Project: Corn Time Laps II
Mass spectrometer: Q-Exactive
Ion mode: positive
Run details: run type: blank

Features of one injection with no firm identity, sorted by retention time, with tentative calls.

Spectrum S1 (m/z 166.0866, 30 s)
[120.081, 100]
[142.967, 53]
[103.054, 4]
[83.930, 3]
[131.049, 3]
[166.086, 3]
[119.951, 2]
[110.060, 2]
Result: Likely Phenylalanine, NC(Cc1ccccc1)C(=O)O (C9H11NO2, [M+H]+). Estimated probability 0.88.
Annotated peaks: 166.086 C9H12NO2+ precursor | 120.081 C8H10N+ phenylalanine immonium
Ranked candidates for C9H11NO2 [M+H]+: Phenylalanine, NC(Cc1ccccc1)C(=O)O: 0.88 | something else: 0.12

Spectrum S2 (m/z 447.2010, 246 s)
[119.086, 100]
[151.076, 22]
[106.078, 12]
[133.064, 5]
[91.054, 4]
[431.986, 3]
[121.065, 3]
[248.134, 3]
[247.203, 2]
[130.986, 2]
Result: C24H31O8+; most likely C24H30O8 as [M+H]+. No structure assigned. Estimated probability 0.73.
Annotated peaks: 151.076 C9H11O2+ | 133.064 C9H9O+ | 119.086 C9H11+ | 106.078 C8H10+• | 91.054 C7H7+
Ranked candidates for C24H30O8 [M+H]+: COc1ccc(C2OC3COC(c4ccc(C)c(C)c4)OC3C(C(O)CO)O2)cc1OC: 0.13 | COc1ccc(C2OCC3OC(c4ccc(C)c(C)c4)OC(C(O)CO)C3O2)cc1OC: 0.09 | something else: 0.78

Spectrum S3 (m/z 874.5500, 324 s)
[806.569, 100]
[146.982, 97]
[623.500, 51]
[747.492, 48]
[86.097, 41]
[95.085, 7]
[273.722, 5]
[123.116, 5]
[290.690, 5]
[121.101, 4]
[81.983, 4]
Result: By mass alone: 95.085 C7H11+, 86.097 C5H12N+. Often a marker: 86.097 (leucine or isoleucine immonium); isomers are possible.

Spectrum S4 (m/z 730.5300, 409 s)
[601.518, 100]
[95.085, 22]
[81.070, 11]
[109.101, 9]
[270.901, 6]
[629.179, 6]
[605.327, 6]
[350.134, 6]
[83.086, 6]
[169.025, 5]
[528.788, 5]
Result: Tentatively CCCCCC=CCC=CCCCCCCCC(=O)OCC(COP(=O)(O)OC)OC(=O)CCCCCCCC=CCC=CCCCCC or a related isomer (C40H71O8P, [M+NH4]+). What was isolated is the M+2 isotope of that ion. Estimated probability 0.60.

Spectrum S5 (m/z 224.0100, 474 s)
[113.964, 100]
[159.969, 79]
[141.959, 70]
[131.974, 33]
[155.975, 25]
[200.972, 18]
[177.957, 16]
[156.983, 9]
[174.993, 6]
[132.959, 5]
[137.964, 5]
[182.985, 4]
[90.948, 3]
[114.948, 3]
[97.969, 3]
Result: Likely inorganic or metal-containing ion. Estimated probability 0.80.
